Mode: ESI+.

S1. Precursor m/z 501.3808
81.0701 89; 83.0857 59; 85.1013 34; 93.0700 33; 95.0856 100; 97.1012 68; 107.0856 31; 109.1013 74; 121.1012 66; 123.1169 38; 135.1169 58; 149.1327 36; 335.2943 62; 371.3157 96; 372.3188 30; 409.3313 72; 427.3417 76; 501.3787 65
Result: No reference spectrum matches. Candidate ion formulas, none certain: C28H53O7+ (96% of fragment height). The first would be C28H52O7 as [M+H]+. If C28H53O7+: fragments: 427.3417 C25H47O5+, 409.3313 C25H45O4+, 371.3157 C22H43O4+, 335.2943 C22H39O2+, 149.1327 C11H17+, 135.1169 C10H15+, 123.1169 C9H15+, 121.1012 C9H13+, 109.1013 C8H13+, 107.0856 C8H11+, 97.1012 C7H13+, 95.0856 C7H11+, 93.0700 C7H9+, 85.1013 C6H13+, 83.0857 C6H11+, 81.0701 C6H9+. RT = 322 s

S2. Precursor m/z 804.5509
81.0701 13 (C6H9+); 86.0965 41 (C5H12N+); 87.0442 6 (C4H7O2+); 89.0598 12; 95.0856 11 (C7H11+); 102.0676 7; 117.0911 7 (C6H13O2+); 124.0822 6; 133.0860 8; 146.9818 100 (C2H5NaO4P+); 184.0761 9 (C12H10NO+); 599.5040 7; 621.4859 40; 622.4892 18; 623.4983 9; 745.4784 19 (C41H71NaO8P+ loss of C3H9N); 746.4818 13 (C41H72NaO8P+•); 804.5519 17 (precursor)
Result: A weak lead: PC 36:4, C44H80NO8P, [M+Na]+. RT = 338 s

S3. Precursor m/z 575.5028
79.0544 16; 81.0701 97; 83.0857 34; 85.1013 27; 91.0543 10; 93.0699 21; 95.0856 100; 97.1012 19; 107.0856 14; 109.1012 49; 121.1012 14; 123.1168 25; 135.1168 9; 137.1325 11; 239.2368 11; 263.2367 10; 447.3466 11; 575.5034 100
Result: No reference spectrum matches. Candidate ion formulas, none certain: C37H67O4+ (97% of fragment height). If C37H67O4+: main product ions: 447.3466 C28H47O4+, 263.2367 C18H31O+, 239.2368 C16H31O+, 137.1325 C10H17+, 135.1168 C10H15+, 123.1168 C9H15+, 121.1012 C9H13+, 109.1012 C8H13+, 107.0856 C8H11+, 97.1012 C7H13+, 95.0856 C7H11+, 93.0699 C7H9+, 91.0543 C7H7+, 85.1013 C6H13+, 83.0857 C6H11+, 81.0701 C6H9+, 79.0544 C6H7+. RT = 326 s

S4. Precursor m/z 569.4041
81.0707 1 (C6H9+); 85.1020 2 (C6H13+); 87.0448 2 (C4H7O2+); 89.0597 14; 95.0863 2 (C7H11+); 103.0753 3 (C5H11O2+); 115.0765 2; 117.0911 5 (C6H13O2+); 131.0702 4 (C6H11O3+); 133.0858 8; 175.1344 1; 177.0547 3 (C10H9O3+); 177.1119 4; 284.2982 1; 326.3112 2; 371.2355 2; 447.3561 2; 569.4026 100 (precursor)
Result: Tentatively bis(2,3-dihydroxypropyl) tetracosanedioate, O=C(CCCCCCCCCCCCCCCCCCCCCCC(=O)OCC(O)CO)OCC(O)CO or a related isomer (C30H58O8, [M+Na]+). Another ion of the same compound would help confirm this. RT = 334 s

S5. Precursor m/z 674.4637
83.0493 11 (C5H7O+); 107.0490 13 (C7H7O+ hydroxybenzyl); 149.0598 12 (C9H9O2+); 161.0809 6 (C7H13O4+); 163.1117 28 (C11H15O+); 219.1744 14 (C15H23O+ (piece *Cc1cc(C(C)(C)C)c(O)c(C(C)(C)C)c1)); 267.1223 100 (C14H19O5+); 268.1256 16; 323.1850 86 (C18H27O5+); 324.1883 18; 415.1751 34; 416.1786 10; 433.1856 20 (C23H29O8+); 471.2375 26; 472.2410 9; 489.2480 15 (C27H37O8+ loss of C12H27N); 527.3001 29; 528.3035 10
Result: Likely CC(C)(C)c1cc(CCC(=O)OCC(CO)(CO)COC(=O)CCc2cc(C(C)(C)C)c(O)c(C(C)(C)C)c2)cc(C(C)(C)C)c1O (C39H60O8, [M+NH4]+). RT = 335 s.
Candidates for C39H60O8 [M+NH4]+, with the chance of each: 76% CC(C)(C)c1cc(CCC(=O)OCC(CO)(CO)COC(=O)CCc2cc(C(C)(C)C)c(O)c(C(C)(C)C)c2)cc(C(C)(C)C)c1O | 24% other

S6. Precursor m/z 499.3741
107.0491 5 (C7H7O+); 121.1011 3; 145.1012 3; 162.1279 6 (C11H16N+); 163.1118 13 (C11H15O+); 181.1220 7 (C11H17O2+); 190.1226 27 (C12H16NO+); 191.1258 4; 208.1333 19 (C12H18NO2+); 209.1170 5 (C12H17O3+); 218.1177 8 (C13H16NO2+); 236.1281 78 (C13H18NO3+); 237.1315 13; 254.1386 100 (C13H20NO4+); 255.1419 16; 310.2007 18 (C17H28NO4+ loss of C10H23NO2); 311.2039 4; 447.3460 3
Result: Tentative composition C27H51N2O6+. RT = 341 s

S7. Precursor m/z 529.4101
81.0701 77 (C6H9+); 83.0857 55 (C6H11+); 85.1014 26 (C6H13+); 89.0598 33; 95.0856 100 (C7H11+); 97.1012 51 (C7H13+); 109.1012 54 (C8H13+); 121.1012 46 (C9H13+); 123.1183 27; 135.1185 44; 149.1327 27 (C11H17+); 363.3262 62 (C24H43O2+ loss of C6H14O5); 399.3470 66 (C24H47O4+ loss of C6H10O3); 437.3631 49 (C27H49O4+ loss of C3H8O3); 447.3463 26 (C28H47O4+ loss of C2H10O3); 455.3731 70 (C27H51O5+ loss of C3H6O2); 511.3991 24 (C30H55O6+ loss of H2O); 529.4103 53 (precursor)
Result: Tentative composition C30H57O7+. RT = 334 s

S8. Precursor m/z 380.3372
81.0707 4 (C6H9+); 85.1013 14 (C6H13+); 87.0448 2; 89.0598 100; 90.0638 4; 95.0865 5 (C7H11+); 97.1021 5 (C7H13+); 107.0705 8 (C4H11O3+); 109.1019 4; 111.1179 2; 133.0859 43; 134.0902 4; 151.0981 5; 177.1119 9; 195.1227 35 (C8H19O5+ loss of C12H27N); 196.1287 5; 363.3106 37 (C20H43O5+ loss of NH3); 364.3144 9
Result: [M+NH4]+ of C20H42O5; probably 3,6,9,12-Tetraoxatetracosan-1-ol, CCCCCCCCCCCCOCCOCCOCCOCCO or a near isomer. Likely class: Organooxygen compounds. RT = 331 s.
Candidates for C20H42O5 [M+NH4]+, with the chance of each: 81% 3,6,9,12-Tetraoxatetracosan-1-ol, CCCCCCCCCCCCOCCOCCOCCOCCO | 6% 2-[2-[2-[2-(3-methylundecoxy)ethoxy]ethoxy]ethoxy]ethanol, CCCCCCCCC(C)CCOCCOCCOCCOCCO | 13% other

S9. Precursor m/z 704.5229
79.0544 6 (C6H7+); 81.0700 35 (C6H9+); 83.0856 13 (C6H11+); 85.1012 11 (C6H13+); 89.0597 5; 93.0699 8 (C7H9+); 95.0855 38 (C7H11+); 97.1012 8 (C7H13+); 107.0855 6 (C8H11+); 109.1012 20 (C8H13+); 121.1011 5 (C9H13+); 123.1167 11 (C9H15+); 133.0860 5; 169.0260 14 (C4H10O5P+); 239.2367 5 (C16H31O+); 575.5033 100 (C37H67O4+ loss of CH8NO4P); 576.5067 51; 577.5132 13
Result: Ion C38H75NO8P+, likely [M+NH4]+ of C38H71O8P; structure open. Likely class: Glycerophospholipids. RT = 345 s.
Candidates for C38H71O8P [M+NH4]+, with the chance of each: 30% CCCCCC=CCC=CCCCCCCCC(=O)OC(COC(=O)CCCCCCCCCCCCCCC)COP(=O)(O)OC | 4% CCCCCC=CCC=CCCCCCCCC(=O)OCC(COP(=O)(O)OC)OC(=O)CCCCCCCCCCCCCCC (in silico) | 66% other

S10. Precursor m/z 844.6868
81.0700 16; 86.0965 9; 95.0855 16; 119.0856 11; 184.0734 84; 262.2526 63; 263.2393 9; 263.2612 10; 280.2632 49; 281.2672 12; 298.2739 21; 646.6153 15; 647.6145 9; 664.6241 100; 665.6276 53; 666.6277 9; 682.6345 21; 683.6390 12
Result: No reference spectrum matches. No formula scored well. Losses from the precursor: C6H10O5 to 682.6345, C6H12O6 to 664.6241. Fragments with one fitting formula: 119.0856 C9H11+, 95.0855 C7H11+, 86.0965 C5H12N+, 81.0700 C6H9+. RT = 324 s

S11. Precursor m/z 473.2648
79.0550 3; 81.0701 8 (C6H9+); 83.0857 12 (C6H11+); 93.0699 5 (C7H9+); 95.0856 13 (C7H11+); 97.1012 9 (C7H13+); 107.0868 4; 109.1013 8 (C8H13+); 111.1179 4; 121.1012 7 (C9H13+); 134.9818 100 (CH5NaO4P+); 135.1170 9 (C10H15+); 149.1345 4; 177.0572 8; 211.0630 4; 339.2898 41 (C21H39O3+ loss of CH4NaO4P); 340.2927 11; 361.2722 5 (C21H38NaO3+ loss of CH5O4P)
Result: Tentatively CCCCCCCCC=CCCCCCCCC(=O)OCC(O)COP(=O)(O)OC or a related isomer (C22H43O7P, [M+Na]+). RT = 329 s.
Candidates for C22H43O7P [M+Na]+, with the chance of each: 36% CCCCCCCCC=CCCCCCCCC(=O)OCC(O)COP(=O)(O)OC | 16% CCCCCCCCC=CCCCCCCCC(=O)OC(CO)COP(=O)(O)OC | 48% other

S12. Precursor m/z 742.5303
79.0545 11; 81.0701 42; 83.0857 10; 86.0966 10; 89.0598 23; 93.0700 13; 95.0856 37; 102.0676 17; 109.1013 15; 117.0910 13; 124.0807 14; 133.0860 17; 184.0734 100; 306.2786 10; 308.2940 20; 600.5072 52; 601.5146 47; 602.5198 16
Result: Tentative composition C41H75NO8P+. Likely class: Glycerophospholipids. What was isolated is the M+2 isotope of that ion. RT = 338 s

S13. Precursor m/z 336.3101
81.0700 10 (C6H9+); 83.0857 6 (C6H11+); 85.1013 18 (C6H13+); 89.0598 100; 90.0630 5; 93.0700 3; 95.0856 12 (C7H11+); 97.1013 6 (C7H13+); 107.0703 6 (C4H11O3+); 109.1012 7 (C8H13+); 121.1011 3; 123.1167 3; 133.0860 28; 134.0892 3; 151.0966 71 (C6H15O4+ loss of C12H27N); 152.1000 6; 319.2839 17 (C18H39O4+ loss of NH3); 320.2861 4
Result: [M+NH4]+ of C18H38O4; probably Triethylene Glycol Monododecyl Ether, CCCCCCCCCCCCOCCOCCOCCO or a near isomer. RT = 330 s.
Candidates for C18H38O4 [M+NH4]+, with the chance of each: 77% Triethylene Glycol Monododecyl Ether, CCCCCCCCCCCCOCCOCCOCCO | 3% 2-[2-[2-(3-methylundecoxy)ethoxy]ethoxy]ethanol, CCCCCCCCC(C)CCOCCOCCOCCO | 20% other

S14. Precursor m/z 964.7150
81.0705 3; 86.0972 2; 87.0447 3; 97.0656 5 (C6H9O+); 99.0814 7 (C6H11O+); 101.0966 6 (C6H13O+); 115.0754 20 (C6H11O2+); 117.0910 100 (C6H13O2+); 118.0958 7; 133.0865 2; 157.1234 2; 159.1388 2; 175.1333 37 (C9H19O3+); 176.1383 3; 184.0758 3; 233.1747 13 (C12H25O4+); 447.3475 15 (C28H47O4+); 448.3549 2
Result: Likely CC(O)COC(C)COC(C)COC(C)COC(C)COC(C)COC(C)COC(C)COC(C)COC(C)COC(C)COC(C)COC(C)COC(C)COC(C)COC(C)CO (C48H98O17, [M+NH4]+). Likely class: Organooxygen compounds. RT = 323 s.
Candidates for C48H98O17 [M+NH4]+, with the chance of each: 75% CC(O)COC(C)COC(C)COC(C)COC(C)COC(C)COC(C)COC(C)COC(C)COC(C)COC(C)COC(C)COC(C)COC(C)COC(C)COC(C)CO | 25% other

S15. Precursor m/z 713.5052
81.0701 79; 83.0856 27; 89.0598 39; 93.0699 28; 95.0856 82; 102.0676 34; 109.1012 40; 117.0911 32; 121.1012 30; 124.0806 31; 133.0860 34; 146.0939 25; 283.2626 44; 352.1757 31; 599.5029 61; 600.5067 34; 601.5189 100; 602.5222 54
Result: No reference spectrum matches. No formula scored well. Fragments with one fitting formula: 121.1012 C9H13+, 109.1012 C8H13+, 95.0856 C7H11+, 93.0699 C7H9+, 89.0598 C4H9O2+, 83.0856 C6H11+, 81.0701 C6H9+. Commonly read as 89.0598 (polyethylene glycol unit), though other structures fit. RT = 345 s

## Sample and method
Sample origin: Zea mays
Instrument: Q-Exactive
Preparation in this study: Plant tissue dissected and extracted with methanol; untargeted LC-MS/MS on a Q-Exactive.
Treatment: untreated control
Material: corn plant tissue
Extract: methanol
Project: Corn-Bacillus Interaction V
MassIVE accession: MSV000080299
